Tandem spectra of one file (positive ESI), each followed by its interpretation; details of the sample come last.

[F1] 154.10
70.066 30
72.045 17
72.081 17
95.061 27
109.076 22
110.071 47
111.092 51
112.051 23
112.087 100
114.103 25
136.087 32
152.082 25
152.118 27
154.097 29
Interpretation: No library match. No formula scored well. By mass alone: 72.081 C4H10N+, 72.045 C3H6NO+, 70.066 C4H8N+. Possible markers: 70.066 (proline immonium). Elutes at 1217 s.

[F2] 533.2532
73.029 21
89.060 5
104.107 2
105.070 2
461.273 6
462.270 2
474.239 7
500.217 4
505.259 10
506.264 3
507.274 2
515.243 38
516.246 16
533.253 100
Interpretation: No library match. No formula scored well. By mass alone: 105.070 C8H9+, 104.107 C5H14NO+, 89.060 C4H9O2+, 73.029 C3H5O2+. Elutes at 1214 s.

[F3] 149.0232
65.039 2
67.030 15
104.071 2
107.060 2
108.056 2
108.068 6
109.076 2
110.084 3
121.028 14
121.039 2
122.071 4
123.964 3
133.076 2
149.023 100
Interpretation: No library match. No formula scored well. By mass alone: 121.028 C7H5O2+, 67.030 C3H3N2+, 65.039 C5H5+. Elutes at 1211 s.

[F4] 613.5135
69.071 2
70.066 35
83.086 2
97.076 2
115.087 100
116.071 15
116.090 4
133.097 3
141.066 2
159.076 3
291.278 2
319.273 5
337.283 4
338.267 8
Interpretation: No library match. No formula scored well. By mass alone: 116.071 C5H10NO2+, 115.087 C5H11N2O+, 70.066 C4H8N+. Possible markers: 70.066 (proline immonium). Elutes at 1215 s.

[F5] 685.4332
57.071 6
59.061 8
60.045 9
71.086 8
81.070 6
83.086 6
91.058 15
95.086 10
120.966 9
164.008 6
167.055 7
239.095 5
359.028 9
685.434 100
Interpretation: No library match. No formula scored well. By mass alone: 95.086 C7H11+, 83.086 C6H11+, 81.070 C6H9+, 71.086 C5H11+, 60.045 C2H6NO+, 59.061 C2H7N2+. Elutes at 1214 s.

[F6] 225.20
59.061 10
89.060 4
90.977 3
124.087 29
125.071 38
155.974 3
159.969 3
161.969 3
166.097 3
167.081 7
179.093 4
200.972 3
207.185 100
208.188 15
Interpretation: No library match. No formula scored well. Elutes at 1213 s.

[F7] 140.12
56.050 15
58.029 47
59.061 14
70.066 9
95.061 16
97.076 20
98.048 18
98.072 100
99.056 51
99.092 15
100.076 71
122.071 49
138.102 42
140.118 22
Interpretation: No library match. No formula scored well. By mass alone: 99.092 C5H11N2+, 98.072 C4H8N3+, 97.076 C5H9N2+, 95.061 C5H7N2+, 70.066 C4H8N+, 59.061 C2H7N2+. Elutes at 1213 s.

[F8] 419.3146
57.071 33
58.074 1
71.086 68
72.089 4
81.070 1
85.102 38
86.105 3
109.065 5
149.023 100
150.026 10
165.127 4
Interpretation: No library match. No formula scored well. By mass alone: 85.102 C6H13+, 71.086 C5H11+. Elutes at 1219 s.

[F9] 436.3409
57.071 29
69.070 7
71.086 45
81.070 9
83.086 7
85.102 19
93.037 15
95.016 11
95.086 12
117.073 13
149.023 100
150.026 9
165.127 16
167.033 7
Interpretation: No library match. No formula scored well. By mass alone: 95.086 C7H11+, 85.102 C6H13+, 83.086 C6H11+, 81.070 C6H9+, 71.086 C5H11+, 69.070 C5H9+. Elutes at 1217 s.

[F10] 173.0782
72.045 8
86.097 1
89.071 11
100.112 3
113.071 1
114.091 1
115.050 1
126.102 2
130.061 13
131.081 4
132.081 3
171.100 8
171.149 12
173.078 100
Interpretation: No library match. No formula scored well. By mass alone: 131.081 C5H11N2O2+, 115.050 C4H7N2O2+, 113.071 C5H9N2O+. Elutes at 1221 s.

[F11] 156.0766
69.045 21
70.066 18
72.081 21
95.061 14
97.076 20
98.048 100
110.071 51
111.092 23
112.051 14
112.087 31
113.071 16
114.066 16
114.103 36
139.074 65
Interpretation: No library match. No formula scored well. By mass alone: 114.066 C4H8N3O+, 113.071 C5H9N2O+, 112.087 C5H10N3+, 112.051 C4H6N3O+, 110.071 C5H8N3+, 97.076 C5H9N2+, 95.061 C5H7N2+, 72.081 C4H10N+, 70.066 C4H8N+, 69.045 C3H5N2+. Possible markers: 110.071 (histidine immonium), 70.066 (proline immonium). Elutes at 1218 s.

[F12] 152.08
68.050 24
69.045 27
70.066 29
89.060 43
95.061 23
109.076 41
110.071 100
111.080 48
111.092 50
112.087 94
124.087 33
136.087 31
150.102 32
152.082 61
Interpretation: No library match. No formula scored well. By mass alone: 124.087 C6H10N3+, 112.087 C5H10N3+, 110.071 C5H8N3+, 89.060 C4H9O2+, 70.066 C4H8N+, 69.045 C3H5N2+, 68.050 C4H6N+. Possible markers: 110.071 (histidine immonium), 89.060 (polyethylene glycol unit), 70.066 (proline immonium). Elutes at 1216 s.

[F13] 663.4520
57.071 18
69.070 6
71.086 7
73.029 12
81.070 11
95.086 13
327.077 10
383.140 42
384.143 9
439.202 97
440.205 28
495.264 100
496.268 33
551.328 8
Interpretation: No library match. No formula scored well. By mass alone: 95.086 C7H11+, 81.070 C6H9+, 73.029 C3H5O2+, 71.086 C5H11+, 69.070 C5H9+. Elutes at 1216 s.

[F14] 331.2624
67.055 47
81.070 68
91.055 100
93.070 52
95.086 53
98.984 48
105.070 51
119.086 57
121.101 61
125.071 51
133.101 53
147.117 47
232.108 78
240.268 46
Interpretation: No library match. No formula scored well. By mass alone: 125.071 C6H9N2O+, 121.101 C9H13+, 119.086 C9H11+, 105.070 C8H9+, 95.086 C7H11+, 93.070 C7H9+, 91.055 C7H7+, 81.070 C6H9+, 67.055 C5H7+. Possible markers: 91.055 (benzyl or tropylium). Elutes at 1215 s.

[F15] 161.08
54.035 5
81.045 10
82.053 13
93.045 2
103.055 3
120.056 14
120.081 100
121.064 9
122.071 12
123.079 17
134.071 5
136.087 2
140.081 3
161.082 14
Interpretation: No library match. No formula scored well. By mass alone: 122.071 C6H8N3+, 81.045 C4H5N2+. Elutes at 1218 s.

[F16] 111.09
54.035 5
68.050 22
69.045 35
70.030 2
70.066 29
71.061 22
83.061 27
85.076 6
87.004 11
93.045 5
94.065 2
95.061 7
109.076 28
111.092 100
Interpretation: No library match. No formula scored well. By mass alone: 109.076 C6H9N2+, 95.061 C5H7N2+, 94.065 C6H8N+. Elutes at 1220 s.

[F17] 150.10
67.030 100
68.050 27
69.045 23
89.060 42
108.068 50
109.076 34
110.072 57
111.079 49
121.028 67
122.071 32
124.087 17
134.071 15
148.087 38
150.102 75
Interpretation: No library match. No formula scored well. By mass alone: 89.060 C4H9O2+, 69.045 C3H5N2+, 68.050 C4H6N+. Possible markers: 89.060 (polyethylene glycol unit). Elutes at 1212 s.

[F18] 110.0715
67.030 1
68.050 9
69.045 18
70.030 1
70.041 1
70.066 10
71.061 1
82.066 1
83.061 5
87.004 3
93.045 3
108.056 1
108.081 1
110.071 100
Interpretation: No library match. No formula scored well. By mass alone: 93.045 C5H5N2+, 83.061 C4H7N2+, 82.066 C5H8N+, 71.061 C3H7N2+, 69.045 C3H5N2+, 68.050 C4H6N+. Elutes at 1218 s.

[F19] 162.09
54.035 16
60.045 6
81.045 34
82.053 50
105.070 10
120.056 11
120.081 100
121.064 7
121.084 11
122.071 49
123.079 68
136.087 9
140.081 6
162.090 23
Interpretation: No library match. No formula scored well. By mass alone: 122.071 C6H8N3+, 120.081 C8H10N+, 120.056 C6H6N3+, 105.070 C8H9+. Possible markers: 120.081 (phenylalanine immonium). Elutes at 1212 s.

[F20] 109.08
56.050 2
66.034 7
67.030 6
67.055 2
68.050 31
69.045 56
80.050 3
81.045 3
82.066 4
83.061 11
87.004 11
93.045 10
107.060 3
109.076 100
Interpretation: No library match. No formula scored well. Elutes at 1211 s.

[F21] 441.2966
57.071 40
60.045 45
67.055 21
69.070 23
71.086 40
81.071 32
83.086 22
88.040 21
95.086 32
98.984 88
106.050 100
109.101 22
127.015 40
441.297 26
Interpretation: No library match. No formula scored well. By mass alone: 109.101 C8H13+, 106.050 C3H8NO3+, 95.086 C7H11+, 88.040 C3H6NO2+, 83.086 C6H11+, 81.071 C6H9+, 71.086 C5H11+, 69.070 C5H9+. Elutes at 1210 s.

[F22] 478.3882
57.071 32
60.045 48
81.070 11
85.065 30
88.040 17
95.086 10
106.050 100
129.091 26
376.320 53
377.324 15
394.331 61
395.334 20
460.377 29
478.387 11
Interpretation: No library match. No formula scored well. By mass alone: 129.091 C7H13O2+, 106.050 C3H8NO3+, 95.086 C7H11+, 88.040 C3H6NO2+, 85.065 C5H9O+, 81.070 C6H9+, 60.045 C2H6NO+. Elutes at 1221 s.

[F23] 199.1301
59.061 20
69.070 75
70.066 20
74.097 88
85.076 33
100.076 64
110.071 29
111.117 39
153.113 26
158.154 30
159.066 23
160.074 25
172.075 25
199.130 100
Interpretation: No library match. No formula scored well. By mass alone: 110.071 C5H8N3+. Possible markers: 110.071 (histidine immonium). Elutes at 1213 s.

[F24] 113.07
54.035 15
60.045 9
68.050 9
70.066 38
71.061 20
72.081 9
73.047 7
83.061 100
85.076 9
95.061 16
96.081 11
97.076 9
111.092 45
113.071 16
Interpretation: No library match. No formula scored well. By mass alone: 97.076 C5H9N2+, 95.061 C5H7N2+, 85.076 C4H9N2+, 83.061 C4H7N2+, 71.061 C3H7N2+, 70.066 C4H8N+, 68.050 C4H6N+, 60.045 C2H6NO+. Possible markers: 70.066 (proline immonium). Elutes at 1220 s.

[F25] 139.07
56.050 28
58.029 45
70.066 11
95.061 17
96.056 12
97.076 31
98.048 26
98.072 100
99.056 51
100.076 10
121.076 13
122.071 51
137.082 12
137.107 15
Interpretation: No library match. No formula scored well. Elutes at 1213 s.

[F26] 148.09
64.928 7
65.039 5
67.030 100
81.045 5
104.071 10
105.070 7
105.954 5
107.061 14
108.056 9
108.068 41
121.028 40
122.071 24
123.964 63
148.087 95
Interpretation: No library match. No formula scored well. By mass alone: 105.070 C8H9+. Elutes at 1216 s.

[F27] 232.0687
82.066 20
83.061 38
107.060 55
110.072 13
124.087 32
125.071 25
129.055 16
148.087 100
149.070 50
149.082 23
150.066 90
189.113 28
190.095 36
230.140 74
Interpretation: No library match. No formula scored well. By mass alone: 129.055 C6H9O3+, 125.071 C6H9N2O+, 124.087 C6H10N3+, 110.072 C5H8N3+, 107.060 C6H7N2+, 83.061 C4H7N2+, 82.066 C5H8N+. Elutes at 1212 s.

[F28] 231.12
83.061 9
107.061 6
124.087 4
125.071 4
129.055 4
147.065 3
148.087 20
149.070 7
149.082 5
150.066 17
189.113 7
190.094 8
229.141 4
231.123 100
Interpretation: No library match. No formula scored well. By mass alone: 125.071 C6H9N2O+, 124.087 C6H10N3+, 107.061 C6H7N2+. Elutes at 1214 s.

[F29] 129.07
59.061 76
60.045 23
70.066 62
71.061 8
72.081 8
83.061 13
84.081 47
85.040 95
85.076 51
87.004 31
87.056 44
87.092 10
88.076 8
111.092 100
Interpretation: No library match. No formula scored well. Elutes at 1219 s.

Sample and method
Source: Nostoc punctiforme
MS platform: Q Exactive
Preparation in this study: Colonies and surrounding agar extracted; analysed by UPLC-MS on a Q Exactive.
Medium: BG11 agar (with nitrogen)
Genotype: wild type
Extract: colony and surrounding agar
Strain: ATCC 29133 (PCC 73102)
Study: Nostoc punctiforme ATCC 29133
